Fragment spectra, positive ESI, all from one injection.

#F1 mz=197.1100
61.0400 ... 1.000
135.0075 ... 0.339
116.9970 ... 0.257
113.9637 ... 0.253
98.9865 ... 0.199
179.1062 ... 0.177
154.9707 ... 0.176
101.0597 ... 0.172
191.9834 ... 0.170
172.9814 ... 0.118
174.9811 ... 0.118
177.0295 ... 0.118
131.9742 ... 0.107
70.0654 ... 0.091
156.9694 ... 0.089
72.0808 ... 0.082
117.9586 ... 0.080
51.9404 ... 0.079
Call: Small ions: 72.0808 C4H10N+, 70.0654 C4H8N+. Formula: undetermined. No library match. RT = 0.3 min

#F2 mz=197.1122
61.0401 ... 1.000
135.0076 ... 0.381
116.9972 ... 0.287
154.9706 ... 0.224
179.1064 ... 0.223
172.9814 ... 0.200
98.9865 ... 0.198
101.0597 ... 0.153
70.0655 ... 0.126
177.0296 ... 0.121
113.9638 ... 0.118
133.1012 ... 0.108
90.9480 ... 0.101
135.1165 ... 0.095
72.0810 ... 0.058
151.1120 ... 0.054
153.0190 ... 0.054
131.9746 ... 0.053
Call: Small ions: 135.1165 C10H15+, 133.1012 C10H13+, 72.0810 C4H10N+, 70.0655 C4H8N+. Formula: undetermined. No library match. RT = 1.0 min

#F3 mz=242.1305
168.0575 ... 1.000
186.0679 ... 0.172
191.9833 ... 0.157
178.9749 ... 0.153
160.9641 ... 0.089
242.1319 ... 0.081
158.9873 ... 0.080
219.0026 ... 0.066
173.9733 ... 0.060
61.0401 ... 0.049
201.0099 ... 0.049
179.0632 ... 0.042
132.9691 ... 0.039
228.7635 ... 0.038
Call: Losses from the precursor: C4H8 to 186.0679. Likely threo-Dihydrobupropion, CC(NC(C)(C)C)C(O)c1cccc(Cl)c1 or a close isomer (C13H20ClNO, [M+H]+). Likely class: Benzene and substituted derivatives. Estimated probability 0.79. RT = 1.2 min.
Candidates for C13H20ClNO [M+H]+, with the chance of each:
36% threo-Dihydrobupropion, CC(NC(C)(C)C)C(O)c1cccc(Cl)c1
64% none of these

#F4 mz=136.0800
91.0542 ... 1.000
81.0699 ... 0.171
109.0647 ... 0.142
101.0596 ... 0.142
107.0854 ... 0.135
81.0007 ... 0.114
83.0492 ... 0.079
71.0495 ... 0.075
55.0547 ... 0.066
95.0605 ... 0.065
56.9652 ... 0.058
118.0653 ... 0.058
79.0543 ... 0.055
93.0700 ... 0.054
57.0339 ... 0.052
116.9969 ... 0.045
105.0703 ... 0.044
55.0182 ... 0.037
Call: Formula: undetermined. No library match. RT = 1.6 min

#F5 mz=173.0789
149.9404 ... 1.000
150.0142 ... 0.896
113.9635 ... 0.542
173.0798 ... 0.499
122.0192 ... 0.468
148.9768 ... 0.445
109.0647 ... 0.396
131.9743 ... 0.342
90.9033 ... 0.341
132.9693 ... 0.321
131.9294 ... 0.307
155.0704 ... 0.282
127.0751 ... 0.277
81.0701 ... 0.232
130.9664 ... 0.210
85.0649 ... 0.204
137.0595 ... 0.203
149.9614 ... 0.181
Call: Small ions: 109.0647 C7H9O+. Formula: undetermined. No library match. RT = 1.8 min

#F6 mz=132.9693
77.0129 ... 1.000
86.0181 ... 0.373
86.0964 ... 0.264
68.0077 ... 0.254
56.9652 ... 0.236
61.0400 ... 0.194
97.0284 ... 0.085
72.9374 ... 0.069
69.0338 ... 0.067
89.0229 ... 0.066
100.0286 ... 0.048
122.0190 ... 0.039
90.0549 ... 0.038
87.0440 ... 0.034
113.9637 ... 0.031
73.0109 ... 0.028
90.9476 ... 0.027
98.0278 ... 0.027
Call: Formula: undetermined. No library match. RT = 2.6 min

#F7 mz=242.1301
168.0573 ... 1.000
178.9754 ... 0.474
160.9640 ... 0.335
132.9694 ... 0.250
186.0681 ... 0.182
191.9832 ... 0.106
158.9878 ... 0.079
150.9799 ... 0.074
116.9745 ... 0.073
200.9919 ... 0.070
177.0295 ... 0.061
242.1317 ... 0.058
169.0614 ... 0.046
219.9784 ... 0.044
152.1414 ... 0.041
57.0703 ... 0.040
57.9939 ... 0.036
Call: Losses from the precursor: C4H8 to 186.0681. [M+H]+ of C13H20ClNO, probably threo-Dihydrobupropion, CC(NC(C)(C)C)C(O)c1cccc(Cl)c1. Estimated probability 0.72. RT = 2.7 min.
Candidates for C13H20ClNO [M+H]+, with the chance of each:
72% threo-Dihydrobupropion, CC(NC(C)(C)C)C(O)c1cccc(Cl)c1
28% none of these

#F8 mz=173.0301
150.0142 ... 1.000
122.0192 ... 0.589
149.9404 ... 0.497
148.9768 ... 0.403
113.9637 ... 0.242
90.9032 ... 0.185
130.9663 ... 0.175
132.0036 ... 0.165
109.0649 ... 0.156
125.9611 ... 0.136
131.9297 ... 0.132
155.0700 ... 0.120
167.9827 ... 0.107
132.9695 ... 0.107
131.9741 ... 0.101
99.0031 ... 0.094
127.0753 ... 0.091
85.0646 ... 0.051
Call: Likely inorganic or metal-containing ion. A better scan would help confirm this. Estimated probability 0.78. RT = 2.9 min

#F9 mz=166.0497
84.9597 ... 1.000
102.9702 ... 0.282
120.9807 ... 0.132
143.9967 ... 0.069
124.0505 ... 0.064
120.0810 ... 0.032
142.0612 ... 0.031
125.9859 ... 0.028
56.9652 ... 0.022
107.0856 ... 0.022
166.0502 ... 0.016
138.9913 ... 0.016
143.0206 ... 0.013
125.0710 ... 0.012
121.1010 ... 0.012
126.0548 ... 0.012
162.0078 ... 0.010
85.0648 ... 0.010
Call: Tentative composition C8H8NO3+. This spectrum alone may not be enough to confirm it. Much of the strong signal is not assigned to this ion. RT = 3.1 min

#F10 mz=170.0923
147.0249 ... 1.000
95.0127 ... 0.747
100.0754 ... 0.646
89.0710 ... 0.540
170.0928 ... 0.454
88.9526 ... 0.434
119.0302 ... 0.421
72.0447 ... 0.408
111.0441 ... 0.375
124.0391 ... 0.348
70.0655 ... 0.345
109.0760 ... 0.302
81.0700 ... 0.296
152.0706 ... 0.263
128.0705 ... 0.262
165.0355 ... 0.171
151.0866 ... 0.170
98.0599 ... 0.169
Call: Ion C7H12N3O2+, likely [M+H]+ of C7H11N3O2; structure open. Likely class: Carboxylic acids and derivatives. Estimated probability 0.95. RT = 3.2 min.
Candidates, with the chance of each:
8% 3-methylhistidine, C[n+]1c[nH]cc1CC(N)C(=O)O as [M+H]+
8% 1-Methyl-L-histidine, Cn1cnc(CC(N)C(=O)O)c1 as [M+H]+
84% none of these

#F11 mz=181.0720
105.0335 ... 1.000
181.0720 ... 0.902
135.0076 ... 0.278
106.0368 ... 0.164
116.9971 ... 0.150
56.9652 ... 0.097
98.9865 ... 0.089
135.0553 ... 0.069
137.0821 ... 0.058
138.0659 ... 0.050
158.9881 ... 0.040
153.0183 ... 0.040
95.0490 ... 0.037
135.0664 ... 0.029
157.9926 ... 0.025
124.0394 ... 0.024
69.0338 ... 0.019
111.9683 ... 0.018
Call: Ion C7H9N4O2+, likely [M+H]+ of C7H8N4O2; structure open. RT = 3.2 min

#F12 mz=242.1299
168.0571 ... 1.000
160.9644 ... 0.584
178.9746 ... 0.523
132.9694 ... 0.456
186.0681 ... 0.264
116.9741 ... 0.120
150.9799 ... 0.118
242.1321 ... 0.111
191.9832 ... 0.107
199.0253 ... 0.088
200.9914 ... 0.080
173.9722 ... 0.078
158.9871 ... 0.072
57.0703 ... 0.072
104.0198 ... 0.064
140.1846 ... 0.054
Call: Losses from the precursor: C4H8 to 186.0681. [M+H]+ of C13H20ClNO, probably threo-Dihydrobupropion, CC(NC(C)(C)C)C(O)c1cccc(Cl)c1. Much of the strong signal is not assigned to this ion. RT = 3.2 min

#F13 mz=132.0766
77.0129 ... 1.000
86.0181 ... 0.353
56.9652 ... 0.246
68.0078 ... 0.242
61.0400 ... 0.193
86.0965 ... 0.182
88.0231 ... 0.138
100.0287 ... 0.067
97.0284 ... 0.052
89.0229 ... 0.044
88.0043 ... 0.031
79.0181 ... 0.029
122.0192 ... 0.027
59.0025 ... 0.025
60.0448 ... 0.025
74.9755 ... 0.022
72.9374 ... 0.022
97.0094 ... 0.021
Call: Ion C4H10N3O2+, likely [M+H]+ of C4H9N3O2; structure open. Much of the strong signal is not assigned to this ion. RT = 3.3 min

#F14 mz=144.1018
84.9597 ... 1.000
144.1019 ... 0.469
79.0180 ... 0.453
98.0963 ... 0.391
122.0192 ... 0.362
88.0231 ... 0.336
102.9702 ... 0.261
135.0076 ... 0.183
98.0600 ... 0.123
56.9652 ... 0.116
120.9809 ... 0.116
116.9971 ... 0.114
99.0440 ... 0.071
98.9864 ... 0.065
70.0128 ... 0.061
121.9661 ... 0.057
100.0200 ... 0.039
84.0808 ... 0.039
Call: Losses from the precursor: CH2O2 to 98.0963, C2H6O to 98.0600. Tentative composition C7H14NO2+. A better scan would help confirm this. Much of the strong signal is not assigned to this ion. RT = 3.3 min

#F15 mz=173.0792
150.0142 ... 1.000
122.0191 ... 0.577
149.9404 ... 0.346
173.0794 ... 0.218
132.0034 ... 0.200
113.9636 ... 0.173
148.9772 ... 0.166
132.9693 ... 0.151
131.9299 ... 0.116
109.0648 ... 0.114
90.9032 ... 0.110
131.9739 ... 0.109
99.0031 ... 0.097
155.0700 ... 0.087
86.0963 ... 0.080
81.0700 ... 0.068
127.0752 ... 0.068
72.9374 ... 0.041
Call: Small ions: 155.0700 C8H11O3+, 127.0752 C7H11O2+, 109.0648 C7H9O+, 81.0700 C6H9+. Formula: undetermined. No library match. RT = 3.4 min

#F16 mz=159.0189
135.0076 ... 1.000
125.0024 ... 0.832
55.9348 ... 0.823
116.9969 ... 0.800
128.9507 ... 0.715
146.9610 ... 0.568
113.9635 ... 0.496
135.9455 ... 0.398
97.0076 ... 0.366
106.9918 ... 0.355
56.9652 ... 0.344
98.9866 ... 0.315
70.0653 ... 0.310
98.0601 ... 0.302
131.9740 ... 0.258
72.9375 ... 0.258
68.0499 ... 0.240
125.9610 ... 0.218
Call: Formula: undetermined. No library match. RT = 3.9 min

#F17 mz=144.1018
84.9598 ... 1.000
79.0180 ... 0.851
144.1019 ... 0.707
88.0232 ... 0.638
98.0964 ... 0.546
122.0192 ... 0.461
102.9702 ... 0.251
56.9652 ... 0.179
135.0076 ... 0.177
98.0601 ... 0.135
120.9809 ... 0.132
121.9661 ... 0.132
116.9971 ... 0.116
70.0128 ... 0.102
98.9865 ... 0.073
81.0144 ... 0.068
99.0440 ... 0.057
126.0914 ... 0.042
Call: Losses from the precursor: CH2O2 to 98.0964, C2H6O to 98.0601. The ion is C7H14NO2+. A better scan would help confirm this. Much of the strong signal is not assigned to this ion. RT = 3.9 min

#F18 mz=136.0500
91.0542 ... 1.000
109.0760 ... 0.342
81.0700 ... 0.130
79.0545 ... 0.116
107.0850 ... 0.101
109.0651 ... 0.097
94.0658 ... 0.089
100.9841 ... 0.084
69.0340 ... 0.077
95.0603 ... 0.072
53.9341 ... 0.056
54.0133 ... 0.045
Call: Small ions: 91.0542 C7H7+, 81.0700 C6H9+, 69.0340 C4H5O+. Formula: undetermined. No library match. RT = 4.1 min

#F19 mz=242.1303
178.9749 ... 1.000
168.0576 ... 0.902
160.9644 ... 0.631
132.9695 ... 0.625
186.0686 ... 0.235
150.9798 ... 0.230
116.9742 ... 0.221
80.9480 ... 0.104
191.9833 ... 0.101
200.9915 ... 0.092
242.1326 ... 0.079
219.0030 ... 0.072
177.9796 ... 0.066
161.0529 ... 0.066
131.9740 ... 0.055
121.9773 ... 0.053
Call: Losses from the precursor: C4H8 to 186.0686. Tentative composition C13H21ClNO+. Much of the strong signal is not assigned to this ion. RT = 4.3 min

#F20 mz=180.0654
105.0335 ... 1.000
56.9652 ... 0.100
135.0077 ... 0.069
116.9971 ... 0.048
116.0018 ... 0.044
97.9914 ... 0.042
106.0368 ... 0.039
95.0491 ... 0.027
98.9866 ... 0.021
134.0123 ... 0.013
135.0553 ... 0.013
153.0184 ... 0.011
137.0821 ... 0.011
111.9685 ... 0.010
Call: Losses from the precursor: C2H5NO2 to 105.0335. Tentative composition C9H10NO3+. This spectrum alone may not be enough to confirm it. Estimated probability 0.84. RT = 4.7 min

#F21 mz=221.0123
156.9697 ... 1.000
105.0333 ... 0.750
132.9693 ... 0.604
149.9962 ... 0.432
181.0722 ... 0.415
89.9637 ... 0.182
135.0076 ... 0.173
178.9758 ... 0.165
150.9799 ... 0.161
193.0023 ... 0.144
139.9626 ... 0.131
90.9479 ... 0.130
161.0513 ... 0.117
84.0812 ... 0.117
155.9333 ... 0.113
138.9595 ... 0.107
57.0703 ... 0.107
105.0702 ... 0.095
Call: Likely inorganic or metal-containing ion. Estimated probability 0.80. RT = 5.9 min

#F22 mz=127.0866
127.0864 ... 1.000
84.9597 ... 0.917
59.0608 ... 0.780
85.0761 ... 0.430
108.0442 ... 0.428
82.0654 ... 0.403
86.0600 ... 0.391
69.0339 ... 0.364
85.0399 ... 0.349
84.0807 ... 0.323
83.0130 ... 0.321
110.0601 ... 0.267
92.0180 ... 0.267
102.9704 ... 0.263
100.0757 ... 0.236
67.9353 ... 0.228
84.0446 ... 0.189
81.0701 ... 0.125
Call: Losses from the precursor: C2H2O to 85.0761, C3H6 to 85.0399, HNCO to 84.0807, CH3NO to 82.0654. The ion is C6H11N2O+. Estimated probability 0.96. RT = 7.0 min

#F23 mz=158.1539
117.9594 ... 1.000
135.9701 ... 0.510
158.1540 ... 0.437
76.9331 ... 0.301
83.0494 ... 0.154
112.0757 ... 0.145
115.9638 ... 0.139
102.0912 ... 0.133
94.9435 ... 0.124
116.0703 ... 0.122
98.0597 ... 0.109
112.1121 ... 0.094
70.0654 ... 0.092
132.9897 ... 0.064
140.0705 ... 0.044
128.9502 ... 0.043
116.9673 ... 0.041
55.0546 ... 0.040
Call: Losses from the precursor: C4H8 to 102.0912. Tentative composition C9H20NO+. Much of the strong signal is not assigned to this ion. RT = 7.2 min

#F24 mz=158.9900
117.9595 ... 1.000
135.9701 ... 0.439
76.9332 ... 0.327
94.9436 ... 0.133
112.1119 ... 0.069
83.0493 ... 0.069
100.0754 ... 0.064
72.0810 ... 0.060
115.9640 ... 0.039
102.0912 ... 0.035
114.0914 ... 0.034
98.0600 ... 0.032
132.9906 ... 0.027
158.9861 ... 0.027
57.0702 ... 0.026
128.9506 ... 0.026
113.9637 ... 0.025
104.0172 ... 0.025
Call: Likely inorganic or metal-containing ion. Estimated probability 0.80. RT = 7.6 min

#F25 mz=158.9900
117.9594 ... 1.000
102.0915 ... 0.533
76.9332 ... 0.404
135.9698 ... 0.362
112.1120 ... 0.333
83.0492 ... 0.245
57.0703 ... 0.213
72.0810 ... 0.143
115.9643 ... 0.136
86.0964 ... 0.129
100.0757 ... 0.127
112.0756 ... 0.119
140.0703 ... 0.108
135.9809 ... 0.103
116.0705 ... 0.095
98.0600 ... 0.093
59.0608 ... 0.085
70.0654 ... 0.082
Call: Likely inorganic or metal-containing ion. Estimated probability 0.80. RT = 8.7 min

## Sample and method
Mass spectrometer: Q Exactive
Run details: run type: blank; method: C18 RP-UHPLC positive mode, Q Exactive
Project: SEED Grants - - Urine
Keywords: GNPS, Urine, SEED Grants, Metabolomics
Repository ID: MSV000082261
